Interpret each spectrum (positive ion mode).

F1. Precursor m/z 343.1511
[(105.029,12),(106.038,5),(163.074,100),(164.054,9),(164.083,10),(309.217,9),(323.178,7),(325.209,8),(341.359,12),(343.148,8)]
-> Tentatively Di(propylene glycol) dibenzoate, CC(COCC(C)OC(=O)c1ccccc1)OC(=O)c1ccccc1 or a related isomer (C20H22O5, [M+H]+). A better scan would help confirm this. Observed at 9.0 min.
Fragment ions: m/z 163.074 C10H11O2+
Candidates for C20H22O5 [M+H]+, with the chance of each: Di(propylene glycol) dibenzoate, CC(COCC(C)OC(=O)c1ccccc1)OC(=O)c1ccccc1 0.46 | 2-(2-benzoyloxypropoxy)propyl benzoate, CC(COC(=O)c1ccccc1)OCC(C)OC(=O)c1ccccc1 0.09 | 3-(3-benzoyloxypropoxy)propyl benzoate, O=C(OCCCOCCCOC(=O)c1ccccc1)c1ccccc1 0.08 | 3-(2-benzoyloxypropoxy)propyl benzoate, CC(COCCCOC(=O)c1ccccc1)OC(=O)c1ccccc1 0.04 | not listed 0.33

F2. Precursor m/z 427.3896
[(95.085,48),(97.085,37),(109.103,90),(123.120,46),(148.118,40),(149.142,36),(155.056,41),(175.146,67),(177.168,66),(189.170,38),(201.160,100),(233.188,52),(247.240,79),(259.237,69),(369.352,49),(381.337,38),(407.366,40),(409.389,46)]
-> Low-mass fragments fit 109.103 C8H13+. Formula candidates: C25H51N2O3+ 0.30. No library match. Observed at 9.2 min.

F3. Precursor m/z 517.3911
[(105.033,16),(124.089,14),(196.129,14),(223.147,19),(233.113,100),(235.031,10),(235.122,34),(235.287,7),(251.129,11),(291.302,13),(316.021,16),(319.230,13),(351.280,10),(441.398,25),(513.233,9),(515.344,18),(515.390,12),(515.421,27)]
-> Ion C30H54NaO5+, likely [M+Na]+ of C30H54O5; structure open. A better scan would help confirm this. Observed at 8.8 min.
Fragment ions: m/z 441.398 C27H53O4+ | m/z 319.230 C20H31O3+ | m/z 251.129 C14H19O4+ | m/z 233.113 C12H18NaO3+

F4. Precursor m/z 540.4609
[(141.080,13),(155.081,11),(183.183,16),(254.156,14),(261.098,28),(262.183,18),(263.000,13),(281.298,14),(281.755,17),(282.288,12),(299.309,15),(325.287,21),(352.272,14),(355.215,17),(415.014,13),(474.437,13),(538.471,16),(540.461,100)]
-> Ion formula probably C32H62NO5+. This ion alone may not settle the call. Observed at 8.5 min.

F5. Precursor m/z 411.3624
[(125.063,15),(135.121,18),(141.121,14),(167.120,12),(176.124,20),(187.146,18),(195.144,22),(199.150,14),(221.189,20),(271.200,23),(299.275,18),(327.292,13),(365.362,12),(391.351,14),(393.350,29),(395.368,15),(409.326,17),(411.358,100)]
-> Ion formula probably C29H47O+. Some main peaks are unassigned, so the spectrum may be mixed. Observed at 8.5 min.

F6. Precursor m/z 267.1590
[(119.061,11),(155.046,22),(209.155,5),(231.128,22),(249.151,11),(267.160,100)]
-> Ion formula probably C15H23O4+. A better scan would help confirm this. Observed at 8.6 min.

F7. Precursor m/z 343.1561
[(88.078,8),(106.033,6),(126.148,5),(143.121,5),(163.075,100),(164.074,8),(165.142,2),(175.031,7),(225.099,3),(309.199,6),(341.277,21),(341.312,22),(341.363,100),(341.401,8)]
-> Composition C20H23O5+; not identified further. A better scan would help confirm this. Some main peaks are unassigned, so the spectrum may be mixed. Observed at 8.9 min.

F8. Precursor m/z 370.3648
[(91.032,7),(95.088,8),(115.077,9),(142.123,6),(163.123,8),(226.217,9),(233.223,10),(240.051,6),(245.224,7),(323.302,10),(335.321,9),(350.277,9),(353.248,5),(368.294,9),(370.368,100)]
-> Ion formula probably C23H48NO2+. A better scan would help confirm this. Observed at 8.7 min.

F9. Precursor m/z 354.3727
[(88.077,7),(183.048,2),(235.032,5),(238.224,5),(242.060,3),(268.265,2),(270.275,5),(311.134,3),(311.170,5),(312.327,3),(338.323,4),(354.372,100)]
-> Ion formula probably C23H48NO+. A better scan would help confirm this. Observed at 9.2 min.

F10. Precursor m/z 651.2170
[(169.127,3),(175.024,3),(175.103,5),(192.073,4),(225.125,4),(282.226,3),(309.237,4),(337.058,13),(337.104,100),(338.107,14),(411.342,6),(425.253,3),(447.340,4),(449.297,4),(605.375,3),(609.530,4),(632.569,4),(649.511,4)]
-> Composition C36H36NaO10+; not identified further. A better scan would help confirm this. Observed at 9.2 min.
Fragment ions: m/z 337.058 C15H13O9+ | m/z 225.125 C14H18NaO+

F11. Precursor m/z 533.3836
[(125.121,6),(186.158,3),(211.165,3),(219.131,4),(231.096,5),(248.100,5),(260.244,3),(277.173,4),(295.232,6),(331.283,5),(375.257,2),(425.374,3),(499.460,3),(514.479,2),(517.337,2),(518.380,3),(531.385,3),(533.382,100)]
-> Ion formula probably C30H54NaO6+. This ion alone may not settle the call. Observed at 8.6 min.

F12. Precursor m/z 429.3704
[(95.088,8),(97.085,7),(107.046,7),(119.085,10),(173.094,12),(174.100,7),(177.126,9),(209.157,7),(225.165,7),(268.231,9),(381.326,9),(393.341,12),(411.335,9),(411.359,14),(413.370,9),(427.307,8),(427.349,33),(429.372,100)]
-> Ion formula probably C29H49O2+. A better scan would help confirm this. Observed at 8.7 min.

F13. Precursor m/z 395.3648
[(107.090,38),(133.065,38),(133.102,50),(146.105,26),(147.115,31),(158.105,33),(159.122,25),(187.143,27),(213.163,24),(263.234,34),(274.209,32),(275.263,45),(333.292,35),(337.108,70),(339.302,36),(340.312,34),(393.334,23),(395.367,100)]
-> Ion formula probably C29H47+. A better scan would help confirm this. Some main peaks are unassigned, so the spectrum may be mixed. Observed at 9.4 min.

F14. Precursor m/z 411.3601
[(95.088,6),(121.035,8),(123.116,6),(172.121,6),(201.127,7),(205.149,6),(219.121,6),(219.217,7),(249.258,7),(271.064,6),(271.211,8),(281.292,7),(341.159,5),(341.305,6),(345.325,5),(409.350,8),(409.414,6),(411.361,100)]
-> Ion formula probably C29H47O+. A better scan would help confirm this. Observed at 9.1 min.

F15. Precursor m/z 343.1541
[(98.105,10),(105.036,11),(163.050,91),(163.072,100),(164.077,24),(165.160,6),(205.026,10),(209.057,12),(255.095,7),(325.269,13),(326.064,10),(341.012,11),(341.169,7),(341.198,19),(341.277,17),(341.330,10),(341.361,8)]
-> Composition C20H23O5+; not identified further. A better scan would help confirm this. Some main peaks are unassigned, so the spectrum may be mixed. Observed at 8.5 min.

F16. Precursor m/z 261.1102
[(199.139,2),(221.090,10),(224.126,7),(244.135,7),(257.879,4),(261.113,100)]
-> Composition C13H18NaO4+; not identified further. This ion alone may not settle the call. Observed at 9.1 min.

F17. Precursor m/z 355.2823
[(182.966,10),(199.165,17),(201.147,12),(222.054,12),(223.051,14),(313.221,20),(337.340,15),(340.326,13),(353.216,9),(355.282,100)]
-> Ion formula probably C21H39O4+. A better scan would help confirm this. Observed at 8.8 min.

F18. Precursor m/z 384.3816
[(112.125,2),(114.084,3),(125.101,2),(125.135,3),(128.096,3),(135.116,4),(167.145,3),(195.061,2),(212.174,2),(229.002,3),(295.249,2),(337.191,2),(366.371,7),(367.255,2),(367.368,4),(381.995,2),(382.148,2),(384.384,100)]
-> Ion formula probably C24H50NO2+. Observed at 9.0 min.

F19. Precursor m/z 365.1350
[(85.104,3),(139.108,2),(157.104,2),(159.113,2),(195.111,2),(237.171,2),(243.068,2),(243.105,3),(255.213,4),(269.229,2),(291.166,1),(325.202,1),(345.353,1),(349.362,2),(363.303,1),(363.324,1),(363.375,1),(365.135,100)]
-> Composition C20H22NaO5+; not identified further. This ion alone may not settle the call. Observed at 8.8 min.

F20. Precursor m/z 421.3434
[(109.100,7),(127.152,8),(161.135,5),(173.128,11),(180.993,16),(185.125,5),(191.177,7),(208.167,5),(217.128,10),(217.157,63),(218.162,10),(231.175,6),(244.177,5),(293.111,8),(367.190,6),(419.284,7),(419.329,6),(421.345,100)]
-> Ion formula probably C30H45O+. A better scan would help confirm this. Observed at 8.7 min.

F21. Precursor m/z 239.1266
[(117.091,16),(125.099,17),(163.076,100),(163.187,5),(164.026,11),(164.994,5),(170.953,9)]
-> Ion C13H19O4+, likely [M+H]+ of C13H18O4; structure open. A better scan would help confirm this. Observed at 9.3 min.
Fragment ions: m/z 163.076 C10H11O2+ | m/z 117.091 C6H13O2+
Candidates for C13H18O4 [M+H]+, with the chance of each: 1-(2-hydroxypropoxy)propan-2-yl benzoate, CC(O)COCC(C)OC(=O)c1ccccc1 0.30 | 3-(3-hydroxypropoxy)propyl benzoate, O=C(OCCCOCCCO)c1ccccc1 0.11 | 2-(2-hydroxypropoxy)propyl benzoate, CC(O)COC(C)COC(=O)c1ccccc1 0.05 | 1-(1-hydroxypropan-2-yloxy)propan-2-yl benzoate, CC(CO)OCC(C)OC(=O)c1ccccc1 0.05 | 2-(1-hydroxypropan-2-yloxy)propyl benzoate, CC(CO)OC(C)COC(=O)c1ccccc1 0.03 | not listed 0.46

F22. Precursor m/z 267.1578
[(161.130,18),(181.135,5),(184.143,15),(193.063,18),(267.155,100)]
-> Ion formula probably C13H24NaO4+. A better scan would help confirm this. Observed at 9.1 min.

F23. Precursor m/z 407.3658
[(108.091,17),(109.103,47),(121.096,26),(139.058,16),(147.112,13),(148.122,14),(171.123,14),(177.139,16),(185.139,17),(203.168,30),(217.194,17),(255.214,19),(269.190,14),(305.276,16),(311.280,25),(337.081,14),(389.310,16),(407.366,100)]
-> Ion formula probably C30H47+. A better scan would help confirm this. Some main peaks are unassigned, so the spectrum may be mixed. Observed at 8.9 min.

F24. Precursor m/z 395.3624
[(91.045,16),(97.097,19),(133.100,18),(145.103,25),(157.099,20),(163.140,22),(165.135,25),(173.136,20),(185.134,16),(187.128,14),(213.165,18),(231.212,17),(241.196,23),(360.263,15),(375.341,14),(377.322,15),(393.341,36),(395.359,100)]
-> No confident formula. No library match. Observed at 9.0 min.

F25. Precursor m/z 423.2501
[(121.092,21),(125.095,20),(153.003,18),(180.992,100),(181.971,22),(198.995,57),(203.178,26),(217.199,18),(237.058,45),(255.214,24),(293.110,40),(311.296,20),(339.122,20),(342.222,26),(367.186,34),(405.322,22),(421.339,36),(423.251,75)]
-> Ion formula probably C20H40O7P+. Some main peaks are unassigned, so the spectrum may be mixed. Observed at 9.1 min.

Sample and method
Source: Homo sapiens
Instrument: maXis
Preparation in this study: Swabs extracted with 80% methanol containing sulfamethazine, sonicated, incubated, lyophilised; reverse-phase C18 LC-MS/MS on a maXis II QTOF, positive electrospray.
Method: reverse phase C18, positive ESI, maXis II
Clinical group: deceased
Treatment: decomposition of donor body outdoors
Extract: 80% methanol
Material: skin swab
Study: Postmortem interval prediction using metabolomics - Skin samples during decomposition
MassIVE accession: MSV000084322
